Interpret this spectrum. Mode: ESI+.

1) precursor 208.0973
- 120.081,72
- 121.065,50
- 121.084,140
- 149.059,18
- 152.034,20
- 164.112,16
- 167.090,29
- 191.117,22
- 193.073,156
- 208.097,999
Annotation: Ion C11H14NO3+, likely [M+H]+ of C11H13NO3; structure open. (p = 0.70). RT = 31 s.
Peaks:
208.097 C11H14NO3+ precursor
193.073 C10H11NO3+•
152.034 C7H6NO3+ loss of C4H8
149.059 C9H9O2+ loss of C2H5NO
121.065 C8H9O+ loss of C3H5NO2
120.081 C8H10N+ loss of C3H4O3

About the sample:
Organism or sample type: Zea mays, Bacillus subtilis
Mass spectrometer: Q-Exactive
Study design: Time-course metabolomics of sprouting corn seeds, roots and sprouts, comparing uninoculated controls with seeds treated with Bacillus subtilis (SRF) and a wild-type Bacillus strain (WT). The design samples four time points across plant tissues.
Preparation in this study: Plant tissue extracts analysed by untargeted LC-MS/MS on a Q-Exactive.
Time: time point T2
Material: root
Data set: Corn Time Laps II
